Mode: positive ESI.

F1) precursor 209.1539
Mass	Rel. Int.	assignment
149.060	1.000
99.044	0.565	C5H7O2+
105.034	0.516	C7H5O+
109.101	0.503	C8H13+
99.080	0.475	C6H11O+
153.091	0.428	C9H13O2+
165.127	0.312	C11H17O+
93.070	0.278	C7H9+
133.101	0.269	C10H13+
109.065	0.188	C7H9O+
127.076	0.178	C7H11O2+
209.154	0.169	C13H21O2+ (precursor)
71.049	0.166	C4H7O+
83.049	0.154	C5H7O+
111.081	0.146	C7H11O+
191.107	0.142
151.112	0.134	C10H15O+
107.086	0.125	C8H11+
81.070	0.120	C6H9+
145.101	0.115	C11H13+
163.112	0.106	C11H15O+
149.133	0.099	C11H17+
Annotation?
C13H21O2+; most likely C13H20O2 as [M+H]+. No structure assigned. Confidence 0.89. RT 200 s.

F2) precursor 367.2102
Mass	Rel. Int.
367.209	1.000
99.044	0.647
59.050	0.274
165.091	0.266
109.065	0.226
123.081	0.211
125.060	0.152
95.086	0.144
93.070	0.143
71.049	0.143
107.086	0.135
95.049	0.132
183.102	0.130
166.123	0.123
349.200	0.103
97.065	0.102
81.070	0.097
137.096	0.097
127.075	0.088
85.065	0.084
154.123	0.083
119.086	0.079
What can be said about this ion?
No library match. No confident formula. Losses from the precursor: H2O to 349.200. Small ions: 166.123 C10H16NO+, 154.123 C9H16NO+, 137.096 C9H13O+, 127.075 C7H11O2+, 125.060 C7H9O2+, 123.081 C8H11O+, 119.086 C9H11+, 109.065 C7H9O+, 107.086 C8H11+, 99.044 C5H7O2+, 97.065 C6H9O+, 95.086 C7H11+, 95.049 C6H7O+, 93.070 C7H9+, 85.065 C5H9O+, 81.070 C6H9+, 71.049 C4H7O+, 59.050 C3H7O+. RT 207 s.

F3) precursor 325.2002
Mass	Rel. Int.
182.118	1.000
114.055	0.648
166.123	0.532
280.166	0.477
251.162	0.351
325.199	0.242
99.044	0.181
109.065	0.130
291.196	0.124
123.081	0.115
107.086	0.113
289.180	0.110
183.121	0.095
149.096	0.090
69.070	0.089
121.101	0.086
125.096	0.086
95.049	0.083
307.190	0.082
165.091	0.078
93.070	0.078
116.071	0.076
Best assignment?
Ion formula probably C18H29O5+. A better scan would help confirm this. Much of the strong signal is not assigned to this ion. RT 200 s.
